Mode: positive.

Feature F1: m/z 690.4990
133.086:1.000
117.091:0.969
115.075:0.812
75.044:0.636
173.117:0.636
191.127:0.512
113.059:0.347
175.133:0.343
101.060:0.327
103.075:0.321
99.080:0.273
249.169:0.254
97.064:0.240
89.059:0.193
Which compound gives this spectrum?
Likely formula C33H68O13 ([M+NH4]+, ion C33H72NO13+). Confidence 0.83. Retention 8.3 min.

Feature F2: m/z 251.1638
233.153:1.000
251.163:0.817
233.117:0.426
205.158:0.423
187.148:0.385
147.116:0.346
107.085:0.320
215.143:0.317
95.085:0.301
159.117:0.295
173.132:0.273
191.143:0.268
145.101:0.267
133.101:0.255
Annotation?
Mass differences fit H2O to 233.153, 2 H2O to 215.143, CH2O2 to 205.158, CH2O2 + H2O to 187.148. Assigned ions: 233.153 C15H21O2+, 205.158 C14H21O+. Likely formula C15H22O3 ([M+H]+, ion C15H23O3+). Confidence 0.89. Retention 8.3 min.

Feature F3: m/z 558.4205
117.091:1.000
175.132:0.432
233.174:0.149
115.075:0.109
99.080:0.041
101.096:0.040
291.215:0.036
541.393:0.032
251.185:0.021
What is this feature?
Fragment formulas: 175.132 C9H19O3+, 117.091 C6H13O2+. Tentatively PPG (9), CC(O)COC(C)COC(C)COC(C)COC(C)COC(C)COC(C)COC(C)COC(C)CO (C27H56O10, [M+NH4]+). Likely class: Organooxygen compounds. Confidence 0.67. Retention 8.4 min.
Structure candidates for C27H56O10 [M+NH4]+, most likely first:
PPG (9), CC(O)COC(C)COC(C)COC(C)COC(C)COC(C)COC(C)COC(C)COC(C)CO, p=0.67
something else, p=0.33

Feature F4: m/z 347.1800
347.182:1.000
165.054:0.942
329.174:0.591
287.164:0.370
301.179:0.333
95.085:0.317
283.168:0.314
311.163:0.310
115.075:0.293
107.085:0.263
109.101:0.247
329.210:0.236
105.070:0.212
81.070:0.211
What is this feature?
Low-mass fragments fit 115.075 C6H11O2+, 109.101 C8H13+, 107.085 C8H11+, 105.070 C8H9+, 95.085 C7H11+, 81.070 C6H9+. Formula: undetermined. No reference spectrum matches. Retention 8.4 min.

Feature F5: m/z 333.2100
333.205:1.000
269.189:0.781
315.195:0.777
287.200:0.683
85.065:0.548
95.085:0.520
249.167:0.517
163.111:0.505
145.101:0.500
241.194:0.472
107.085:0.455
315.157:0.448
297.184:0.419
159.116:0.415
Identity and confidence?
Low-mass fragments fit 107.085 C8H11+, 95.085 C7H11+, 85.065 C5H9O+. Formula: undetermined. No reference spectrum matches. Retention 8.4 min.

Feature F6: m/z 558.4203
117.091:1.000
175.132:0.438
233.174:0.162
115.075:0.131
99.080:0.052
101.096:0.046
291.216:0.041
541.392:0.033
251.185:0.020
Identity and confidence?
Assigned ions: 233.174 C12H25O4+, 175.132 C9H19O3+, 117.091 C6H13O2+. Tentatively PPG (9), CC(O)COC(C)COC(C)COC(C)COC(C)COC(C)COC(C)COC(C)COC(C)CO (C27H56O10, [M+NH4]+). Likely class: Organooxygen compounds. Confidence 0.67. Retention 8.4 min.
Structure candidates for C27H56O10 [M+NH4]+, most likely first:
PPG (9), CC(O)COC(C)COC(C)COC(C)COC(C)COC(C)COC(C)COC(C)COC(C)CO, p=0.67
something else, p=0.33

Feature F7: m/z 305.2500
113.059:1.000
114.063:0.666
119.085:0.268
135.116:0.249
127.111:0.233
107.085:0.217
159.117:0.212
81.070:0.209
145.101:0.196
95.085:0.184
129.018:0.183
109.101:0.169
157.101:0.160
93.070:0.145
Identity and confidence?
Ion formula probably C20H33O2+. Confidence 0.80. Retention 8.5 min.

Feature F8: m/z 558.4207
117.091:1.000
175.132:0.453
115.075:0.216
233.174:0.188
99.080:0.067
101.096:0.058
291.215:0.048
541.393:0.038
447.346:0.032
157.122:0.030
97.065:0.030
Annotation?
Tentatively PPG (9), CC(O)COC(C)COC(C)COC(C)COC(C)COC(C)COC(C)COC(C)COC(C)CO (C27H56O10, [M+NH4]+). Likely class: Organooxygen compounds. Confidence 0.67. Retention 8.5 min.
Structure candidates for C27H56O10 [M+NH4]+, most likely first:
PPG (9), CC(O)COC(C)COC(C)COC(C)COC(C)COC(C)COC(C)COC(C)COC(C)CO, p=0.67
something else, p=0.33
